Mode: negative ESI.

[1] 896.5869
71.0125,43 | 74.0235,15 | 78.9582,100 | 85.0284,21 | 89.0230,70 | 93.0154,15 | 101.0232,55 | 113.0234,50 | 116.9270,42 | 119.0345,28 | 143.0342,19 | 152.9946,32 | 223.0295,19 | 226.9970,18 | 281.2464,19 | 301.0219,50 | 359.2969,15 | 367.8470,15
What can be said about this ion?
Probably Hex2Cer 34:1;O2, C46H87NO13, as [M+Cl]-. This ion alone may not settle the call. (p = 0.80).

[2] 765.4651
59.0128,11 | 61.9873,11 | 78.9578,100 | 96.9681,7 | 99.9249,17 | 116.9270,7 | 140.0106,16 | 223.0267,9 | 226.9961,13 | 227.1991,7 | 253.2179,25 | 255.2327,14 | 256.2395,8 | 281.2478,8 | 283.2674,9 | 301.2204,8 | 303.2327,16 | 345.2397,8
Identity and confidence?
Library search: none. No formula scored well.

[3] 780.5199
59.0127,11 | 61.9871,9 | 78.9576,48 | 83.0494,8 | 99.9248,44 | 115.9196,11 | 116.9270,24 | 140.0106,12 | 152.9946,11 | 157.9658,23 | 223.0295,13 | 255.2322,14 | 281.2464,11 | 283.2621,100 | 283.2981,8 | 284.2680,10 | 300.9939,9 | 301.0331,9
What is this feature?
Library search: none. No formula scored well.

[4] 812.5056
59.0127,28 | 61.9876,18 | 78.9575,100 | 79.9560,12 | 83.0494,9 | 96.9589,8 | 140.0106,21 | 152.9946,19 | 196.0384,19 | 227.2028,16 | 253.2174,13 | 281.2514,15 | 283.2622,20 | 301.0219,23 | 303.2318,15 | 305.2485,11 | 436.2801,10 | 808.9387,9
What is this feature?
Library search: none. No formula scored well.

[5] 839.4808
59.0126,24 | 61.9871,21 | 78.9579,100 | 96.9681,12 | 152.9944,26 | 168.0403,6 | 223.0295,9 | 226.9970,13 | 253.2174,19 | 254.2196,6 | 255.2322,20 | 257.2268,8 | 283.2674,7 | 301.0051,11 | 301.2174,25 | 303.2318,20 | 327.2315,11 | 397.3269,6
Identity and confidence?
Best ion formula, uncertain: C46H73NaO10P-. This ion alone may not settle the call. (p = 0.84).

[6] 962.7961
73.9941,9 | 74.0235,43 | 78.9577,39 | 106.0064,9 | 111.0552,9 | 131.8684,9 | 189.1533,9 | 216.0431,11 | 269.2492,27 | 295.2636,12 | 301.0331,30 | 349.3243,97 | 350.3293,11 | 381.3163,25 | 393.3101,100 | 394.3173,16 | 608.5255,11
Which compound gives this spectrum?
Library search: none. No formula scored well.

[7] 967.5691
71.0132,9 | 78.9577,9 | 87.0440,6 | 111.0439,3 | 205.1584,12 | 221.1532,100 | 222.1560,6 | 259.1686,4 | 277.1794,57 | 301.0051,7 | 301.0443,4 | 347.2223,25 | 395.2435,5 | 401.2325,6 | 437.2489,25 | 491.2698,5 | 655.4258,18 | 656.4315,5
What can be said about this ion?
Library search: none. No formula scored well.

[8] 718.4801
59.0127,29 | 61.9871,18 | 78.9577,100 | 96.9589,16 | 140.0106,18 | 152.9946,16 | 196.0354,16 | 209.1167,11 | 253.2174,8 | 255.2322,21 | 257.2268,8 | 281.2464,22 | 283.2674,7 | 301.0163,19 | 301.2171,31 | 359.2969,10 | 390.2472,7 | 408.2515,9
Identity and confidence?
Best ion formula, uncertain: C41H69NO7P-. (p = 0.55).

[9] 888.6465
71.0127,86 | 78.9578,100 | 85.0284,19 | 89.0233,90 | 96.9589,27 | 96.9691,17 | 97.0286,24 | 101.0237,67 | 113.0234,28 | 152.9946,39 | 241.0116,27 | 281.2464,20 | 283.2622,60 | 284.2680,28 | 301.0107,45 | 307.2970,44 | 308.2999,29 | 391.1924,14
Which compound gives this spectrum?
Best ion formula, uncertain: C48H90NO13-. (p = 0.75).

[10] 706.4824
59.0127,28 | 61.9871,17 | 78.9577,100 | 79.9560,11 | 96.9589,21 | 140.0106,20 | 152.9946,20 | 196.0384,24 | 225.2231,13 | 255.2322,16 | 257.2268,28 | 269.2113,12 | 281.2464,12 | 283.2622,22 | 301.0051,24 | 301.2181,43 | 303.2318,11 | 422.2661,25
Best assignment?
Best ion formula, uncertain: C40H69NO7P-. Likely class: Glycerophospholipids. (p = 0.55).

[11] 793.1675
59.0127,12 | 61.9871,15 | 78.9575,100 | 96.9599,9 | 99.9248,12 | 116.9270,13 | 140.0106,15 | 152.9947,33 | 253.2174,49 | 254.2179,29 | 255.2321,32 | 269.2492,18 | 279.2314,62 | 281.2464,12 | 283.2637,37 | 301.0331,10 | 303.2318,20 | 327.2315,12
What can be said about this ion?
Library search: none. No formula scored well.

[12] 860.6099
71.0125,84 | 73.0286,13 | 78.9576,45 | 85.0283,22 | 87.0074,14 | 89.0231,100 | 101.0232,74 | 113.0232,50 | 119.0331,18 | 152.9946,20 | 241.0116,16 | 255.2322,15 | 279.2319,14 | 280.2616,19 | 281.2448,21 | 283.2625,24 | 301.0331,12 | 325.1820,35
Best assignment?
Probably Hex2Cer 34:1;O2, C46H87NO13, as [M-H]-. (p = 0.86).

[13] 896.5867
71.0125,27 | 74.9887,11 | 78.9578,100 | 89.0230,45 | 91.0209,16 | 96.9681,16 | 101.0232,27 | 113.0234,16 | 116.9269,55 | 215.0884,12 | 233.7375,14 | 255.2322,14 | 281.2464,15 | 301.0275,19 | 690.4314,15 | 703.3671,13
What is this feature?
Probably Hex2Cer 34:1;O2, C46H87NO13, as [M+Cl]-. This ion alone may not settle the call. (p = 0.80).

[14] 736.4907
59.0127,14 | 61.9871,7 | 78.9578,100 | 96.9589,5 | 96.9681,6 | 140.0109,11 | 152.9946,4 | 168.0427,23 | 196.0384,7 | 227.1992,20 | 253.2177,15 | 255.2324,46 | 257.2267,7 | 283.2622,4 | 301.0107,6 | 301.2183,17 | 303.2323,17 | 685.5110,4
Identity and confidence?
Likely formula C41H72NO8P ([M-H]-, ion C41H71NO8P-). Likely class: Glycerophospholipids. (p = 0.90).

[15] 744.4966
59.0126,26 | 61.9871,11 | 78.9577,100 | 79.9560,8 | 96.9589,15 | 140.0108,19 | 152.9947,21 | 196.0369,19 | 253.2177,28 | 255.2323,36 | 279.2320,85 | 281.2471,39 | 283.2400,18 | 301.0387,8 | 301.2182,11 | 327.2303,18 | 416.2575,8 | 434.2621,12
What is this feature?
Best ion formula, uncertain: C43H71NO7P-. This ion alone may not settle the call. (p = 0.84).

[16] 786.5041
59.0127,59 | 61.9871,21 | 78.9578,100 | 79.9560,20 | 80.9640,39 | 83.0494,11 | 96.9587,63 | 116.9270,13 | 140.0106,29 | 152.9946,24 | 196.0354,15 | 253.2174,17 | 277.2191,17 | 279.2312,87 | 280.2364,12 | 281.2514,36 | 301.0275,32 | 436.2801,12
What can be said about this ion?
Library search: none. No formula scored well.

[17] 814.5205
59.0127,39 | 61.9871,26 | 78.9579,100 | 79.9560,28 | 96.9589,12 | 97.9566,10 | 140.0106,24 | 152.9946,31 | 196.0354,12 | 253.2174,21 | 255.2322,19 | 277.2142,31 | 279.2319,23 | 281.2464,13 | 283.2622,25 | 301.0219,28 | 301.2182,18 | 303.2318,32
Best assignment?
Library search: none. No formula scored well.

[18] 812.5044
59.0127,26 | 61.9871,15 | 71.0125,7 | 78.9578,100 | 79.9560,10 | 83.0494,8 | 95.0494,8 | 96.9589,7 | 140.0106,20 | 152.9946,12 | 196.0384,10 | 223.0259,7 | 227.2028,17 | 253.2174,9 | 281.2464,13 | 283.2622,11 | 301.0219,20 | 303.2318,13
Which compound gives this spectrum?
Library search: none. No formula scored well.

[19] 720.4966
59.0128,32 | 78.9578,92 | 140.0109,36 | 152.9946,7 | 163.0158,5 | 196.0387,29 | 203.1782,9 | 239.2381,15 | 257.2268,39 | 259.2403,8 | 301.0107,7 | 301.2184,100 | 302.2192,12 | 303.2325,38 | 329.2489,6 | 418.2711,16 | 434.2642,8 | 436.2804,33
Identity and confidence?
The ion is C41H71NO7P-. (p = 1.00).

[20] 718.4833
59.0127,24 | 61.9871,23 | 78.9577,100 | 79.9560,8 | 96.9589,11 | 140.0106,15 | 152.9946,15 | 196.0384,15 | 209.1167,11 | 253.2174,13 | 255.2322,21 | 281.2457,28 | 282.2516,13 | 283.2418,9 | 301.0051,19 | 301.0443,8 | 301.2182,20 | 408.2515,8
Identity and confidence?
Best ion formula, uncertain: C41H69NO7P-. Likely class: Glycerophospholipids. (p = 0.55).

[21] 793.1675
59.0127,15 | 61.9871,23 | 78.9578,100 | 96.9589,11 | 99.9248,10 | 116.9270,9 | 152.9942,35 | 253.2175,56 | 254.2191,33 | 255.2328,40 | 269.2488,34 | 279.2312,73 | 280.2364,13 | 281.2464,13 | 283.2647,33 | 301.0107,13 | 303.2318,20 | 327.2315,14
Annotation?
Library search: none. No formula scored well.

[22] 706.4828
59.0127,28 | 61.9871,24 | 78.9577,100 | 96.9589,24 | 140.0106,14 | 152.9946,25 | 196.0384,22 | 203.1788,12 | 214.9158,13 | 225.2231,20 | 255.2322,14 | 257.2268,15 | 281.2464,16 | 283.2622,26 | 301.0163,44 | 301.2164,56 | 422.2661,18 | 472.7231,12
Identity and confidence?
Best ion formula, uncertain: C40H69NO7P-. (p = 0.55).

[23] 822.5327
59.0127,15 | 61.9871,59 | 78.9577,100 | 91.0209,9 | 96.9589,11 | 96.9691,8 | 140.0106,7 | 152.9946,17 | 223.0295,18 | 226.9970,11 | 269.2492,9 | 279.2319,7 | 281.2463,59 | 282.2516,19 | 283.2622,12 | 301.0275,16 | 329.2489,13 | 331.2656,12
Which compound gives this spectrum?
Best ion formula, uncertain: C45H77NO10P-. This ion alone may not settle the call. (p = 0.65).

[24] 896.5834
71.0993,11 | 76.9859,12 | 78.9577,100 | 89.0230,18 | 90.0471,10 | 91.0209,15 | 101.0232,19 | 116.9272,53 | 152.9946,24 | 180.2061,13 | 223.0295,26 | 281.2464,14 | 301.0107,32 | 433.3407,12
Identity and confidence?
A weak lead: Hex2Cer 34:1;O2, C46H87NO13, [M+Cl]-. This ion alone may not settle the call. (p = 0.68).

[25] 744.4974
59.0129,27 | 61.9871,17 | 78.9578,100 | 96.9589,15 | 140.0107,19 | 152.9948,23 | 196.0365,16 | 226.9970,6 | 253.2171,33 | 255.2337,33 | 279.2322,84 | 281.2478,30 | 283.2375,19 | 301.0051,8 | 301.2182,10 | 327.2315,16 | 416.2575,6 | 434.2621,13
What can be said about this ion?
Best ion formula, uncertain: C43H71NO7P-. This ion alone may not settle the call. (p = 0.83).

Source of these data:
Organism listed for the study: Rattus norvegicus
MS platform: Thermo Q Exactive HF-X Orbitrap
Method: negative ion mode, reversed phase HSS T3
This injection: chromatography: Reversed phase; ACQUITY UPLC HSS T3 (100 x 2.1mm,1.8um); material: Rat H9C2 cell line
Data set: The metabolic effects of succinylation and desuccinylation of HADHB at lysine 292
